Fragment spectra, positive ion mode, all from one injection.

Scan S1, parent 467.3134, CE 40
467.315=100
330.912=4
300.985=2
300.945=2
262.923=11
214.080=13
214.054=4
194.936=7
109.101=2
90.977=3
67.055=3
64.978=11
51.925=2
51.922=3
Low-mass fragments fit 109.101 C8H13+, 67.055 C5H7+. RT = 611 s

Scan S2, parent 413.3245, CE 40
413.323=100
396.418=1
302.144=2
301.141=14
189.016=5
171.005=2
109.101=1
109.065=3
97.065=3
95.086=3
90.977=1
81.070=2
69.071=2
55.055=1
Low-mass fragments fit 109.101 C8H13+, 97.065 C6H9O+, 95.086 C7H11+, 81.070 C6H9+, 69.071 C5H9+, 55.055 C4H7+. The spectrum may be mixed. RT = 611 s

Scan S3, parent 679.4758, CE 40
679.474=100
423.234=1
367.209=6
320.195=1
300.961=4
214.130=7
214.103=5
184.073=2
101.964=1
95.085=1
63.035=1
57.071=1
Tentative composition C37H68NaO9+. Another ion of the same compound would help confirm this. RT = 612 s

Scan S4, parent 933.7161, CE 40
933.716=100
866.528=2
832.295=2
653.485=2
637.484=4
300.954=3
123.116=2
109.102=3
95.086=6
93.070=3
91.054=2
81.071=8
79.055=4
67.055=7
Tentative composition C57H98NaO8+. RT = 612 s.
Annotated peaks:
- 933.716 C57H98NaO8+ precursor
- 109.102 C8H13+
- 95.086 C7H11+
- 93.070 C7H9+
- 91.054 C7H7+
- 81.071 C6H9+
- 79.055 C6H7+
- 67.055 C5H7+

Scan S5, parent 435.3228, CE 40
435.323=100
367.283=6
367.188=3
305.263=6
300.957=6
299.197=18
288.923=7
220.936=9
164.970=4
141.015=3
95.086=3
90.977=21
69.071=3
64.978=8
Low-mass fragments fit 95.086 C7H11+, 69.071 C5H9+. RT = 612 s

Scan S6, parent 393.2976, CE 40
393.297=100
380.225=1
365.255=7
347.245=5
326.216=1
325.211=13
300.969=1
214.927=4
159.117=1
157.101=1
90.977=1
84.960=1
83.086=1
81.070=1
The ion is C22H42NaO4+. A better scan would help confirm this. RT = 612 s

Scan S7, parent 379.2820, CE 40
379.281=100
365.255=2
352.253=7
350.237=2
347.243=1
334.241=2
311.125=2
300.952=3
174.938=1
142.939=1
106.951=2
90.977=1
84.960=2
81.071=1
Tentative composition C21H40NaO4+. Another ion of the same compound would help confirm this. RT = 612 s

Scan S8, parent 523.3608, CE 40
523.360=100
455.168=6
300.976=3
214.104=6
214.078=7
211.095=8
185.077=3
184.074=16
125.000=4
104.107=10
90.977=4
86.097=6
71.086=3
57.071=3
The ion is C26H53NO7P+. What was isolated is the M+1 isotope of that ion. Estimated probability 0.94. RT = 612 s

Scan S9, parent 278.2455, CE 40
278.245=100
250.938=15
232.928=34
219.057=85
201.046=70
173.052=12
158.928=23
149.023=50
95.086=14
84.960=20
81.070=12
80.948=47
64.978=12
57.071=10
The ion is C16H33NNaO+. Another ion of the same compound would help confirm this. Much of the strong signal is not assigned to this ion. RT = 612 s

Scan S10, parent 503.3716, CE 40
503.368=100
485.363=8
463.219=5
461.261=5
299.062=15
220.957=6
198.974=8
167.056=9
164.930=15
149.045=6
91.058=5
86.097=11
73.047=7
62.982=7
Precursor loses H2O to 485.363. Low-mass fragments fit 86.097 C5H12N+. The spectrum may be mixed. RT = 612 s

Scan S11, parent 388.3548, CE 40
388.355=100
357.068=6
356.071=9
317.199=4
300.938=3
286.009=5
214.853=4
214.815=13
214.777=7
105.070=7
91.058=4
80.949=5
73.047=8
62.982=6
Low-mass fragments fit 105.070 C8H9+. RT = 613 s

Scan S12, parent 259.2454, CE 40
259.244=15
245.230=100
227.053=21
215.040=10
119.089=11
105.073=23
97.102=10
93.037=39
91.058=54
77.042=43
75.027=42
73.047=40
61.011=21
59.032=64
No annotation. RT = 613 s

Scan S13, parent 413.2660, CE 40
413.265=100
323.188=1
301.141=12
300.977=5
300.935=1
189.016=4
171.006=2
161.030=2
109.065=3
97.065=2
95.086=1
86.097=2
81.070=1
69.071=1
Low-mass fragments fit 109.065 C7H9O+, 97.065 C6H9O+, 95.086 C7H11+, 86.097 C5H12N+, 81.070 C6H9+, 69.071 C5H9+. RT = 613 s

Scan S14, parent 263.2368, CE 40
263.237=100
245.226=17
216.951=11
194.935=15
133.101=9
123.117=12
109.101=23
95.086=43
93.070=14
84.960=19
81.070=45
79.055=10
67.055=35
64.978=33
The ion is C18H31O+. Estimated probability 1.00. RT = 613 s.
Annotated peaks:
- 263.237 C18H31O+ precursor
- 245.226 C18H29+
- 133.101 C10H13+
- 123.117 C9H15+
- 109.101 C8H13+
- 95.086 C7H11+
- 93.070 C7H9+
- 81.070 C6H9+
- 79.055 C6H7+
- 67.055 C5H7+

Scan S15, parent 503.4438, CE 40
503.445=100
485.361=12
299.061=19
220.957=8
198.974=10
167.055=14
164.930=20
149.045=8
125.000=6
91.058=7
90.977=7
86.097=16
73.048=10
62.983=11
Low-mass fragments fit 86.097 C5H12N+. The spectrum may be mixed. RT = 614 s

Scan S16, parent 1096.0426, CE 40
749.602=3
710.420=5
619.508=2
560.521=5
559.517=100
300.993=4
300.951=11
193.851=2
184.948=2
The ion is C68H136N4NaO4+. Another ion of the same compound would help confirm this. Much of the strong signal is not assigned to this ion. RT = 614 s

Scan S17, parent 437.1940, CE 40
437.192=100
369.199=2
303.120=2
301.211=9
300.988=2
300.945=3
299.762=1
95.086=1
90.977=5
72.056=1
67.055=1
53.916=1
Low-mass fragments fit 95.086 C7H11+, 67.055 C5H7+. RT = 614 s

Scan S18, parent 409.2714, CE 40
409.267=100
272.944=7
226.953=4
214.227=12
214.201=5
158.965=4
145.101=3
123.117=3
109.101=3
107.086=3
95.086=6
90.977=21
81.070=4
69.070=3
Low-mass fragments fit 145.101 C11H13+, 123.117 C9H15+, 109.101 C8H13+, 107.086 C8H11+, 95.086 C7H11+, 81.070 C6H9+, 69.070 C5H9+. The spectrum may be mixed. RT = 614 s

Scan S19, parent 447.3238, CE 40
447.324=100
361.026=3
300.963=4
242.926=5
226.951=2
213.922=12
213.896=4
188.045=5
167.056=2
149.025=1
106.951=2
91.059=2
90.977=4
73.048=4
Tentative composition C29H44NaO2+. Another ion of the same compound would help confirm this. RT = 614 s

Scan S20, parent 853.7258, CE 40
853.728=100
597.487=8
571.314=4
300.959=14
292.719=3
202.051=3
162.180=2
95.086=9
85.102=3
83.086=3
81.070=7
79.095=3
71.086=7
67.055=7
Tentative composition C53H98NaO6+. A better scan would help confirm this. Estimated probability 0.86. RT = 614 s.
Annotated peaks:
- 853.728 C53H98NaO6+ precursor
- 597.487 C37H66NaO4+
- 95.086 C7H11+
- 85.102 C6H13+
- 83.086 C6H11+
- 81.070 C6H9+
- 71.086 C5H11+
- 67.055 C5H7+

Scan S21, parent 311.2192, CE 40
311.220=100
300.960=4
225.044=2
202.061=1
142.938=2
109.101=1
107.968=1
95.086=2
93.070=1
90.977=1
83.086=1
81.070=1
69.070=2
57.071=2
Tentative composition C16H32NaO4+. A better scan would help confirm this. RT = 615 s

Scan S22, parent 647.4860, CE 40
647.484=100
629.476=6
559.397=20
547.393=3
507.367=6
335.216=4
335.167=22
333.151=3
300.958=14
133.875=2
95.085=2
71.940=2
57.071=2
Precursor loses H2O to 629.476. Low-mass fragments fit 95.085 C7H11+, 57.071 C4H9+. RT = 615 s

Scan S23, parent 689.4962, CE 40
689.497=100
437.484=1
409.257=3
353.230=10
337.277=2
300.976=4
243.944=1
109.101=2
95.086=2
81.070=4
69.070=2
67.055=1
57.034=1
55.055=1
Ion C39H70NaO8+, likely [M+Na]+ of C39H70O8; structure open. Estimated probability 0.86. RT = 615 s.
Annotated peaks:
- 689.497 C39H70NaO8+ precursor
- 409.257 C21H38NaO6+
- 353.230 C18H34NaO5+
- 109.101 C8H13+
- 95.086 C7H11+
- 81.070 C6H9+
- 69.070 C5H9+
- 67.055 C5H7+
- 57.034 C3H5O+
- 55.055 C4H7+

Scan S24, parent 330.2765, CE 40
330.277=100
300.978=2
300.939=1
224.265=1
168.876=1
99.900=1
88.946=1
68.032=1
The ion is C20H37NNaO+. Another ion of the same compound would help confirm this. RT = 615 s

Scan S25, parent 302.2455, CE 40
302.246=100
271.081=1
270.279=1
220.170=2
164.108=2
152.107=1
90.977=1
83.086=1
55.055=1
The ion is C18H33NNaO+. Another ion of the same compound would help confirm this. RT = 616 s

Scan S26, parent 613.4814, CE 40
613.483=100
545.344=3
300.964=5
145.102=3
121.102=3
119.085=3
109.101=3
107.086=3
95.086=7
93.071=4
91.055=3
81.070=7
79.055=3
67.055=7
Ion C39H65O5+, likely [M+H]+ of C39H64O5; structure open. A better scan would help confirm this. Estimated probability 0.91. RT = 616 s.
Annotated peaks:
- 613.483 C39H65O5+ precursor
- 145.102 C11H13+
- 121.102 C9H13+
- 119.085 C9H11+
- 109.101 C8H13+
- 107.086 C8H11+
- 95.086 C7H11+
- 93.071 C7H9+
- 91.055 C7H7+
- 81.070 C6H9+
- 79.055 C6H7+
- 67.055 C5H7+

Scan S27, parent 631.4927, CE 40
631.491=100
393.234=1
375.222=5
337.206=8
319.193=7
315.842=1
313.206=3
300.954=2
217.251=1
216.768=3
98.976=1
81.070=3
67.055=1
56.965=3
The ion is C37H68NaO6+. A better scan would help confirm this. The spectrum may be mixed. RT = 616 s

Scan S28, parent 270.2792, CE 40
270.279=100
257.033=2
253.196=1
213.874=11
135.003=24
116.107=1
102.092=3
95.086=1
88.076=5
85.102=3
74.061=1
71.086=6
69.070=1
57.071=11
Tentative composition C17H36NO+. RT = 616 s

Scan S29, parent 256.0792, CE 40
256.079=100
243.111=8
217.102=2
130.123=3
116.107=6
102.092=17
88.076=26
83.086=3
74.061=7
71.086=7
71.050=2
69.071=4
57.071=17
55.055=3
Candidate ion formulas, none certain: C15H14NOS+, score 0.62; C9H15NNaO6+, score 0.37. Top candidate: [M+H]+ of C15H13NOS. If C15H14NOS+: fragments: 74.061 C3H8NO+, 71.050 C4H7O+, 69.071 C5H9+, 55.055 C4H7+. The spectrum may be mixed. RT = 616 s

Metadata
Source: Triticum aestivum
Mass spectrometer: Thermo Q Exactive HF-X Orbitrap
Method: positive polarity, C18
Extract: 80% methanol
Material: grain
Strain: Zhengmai 7698
This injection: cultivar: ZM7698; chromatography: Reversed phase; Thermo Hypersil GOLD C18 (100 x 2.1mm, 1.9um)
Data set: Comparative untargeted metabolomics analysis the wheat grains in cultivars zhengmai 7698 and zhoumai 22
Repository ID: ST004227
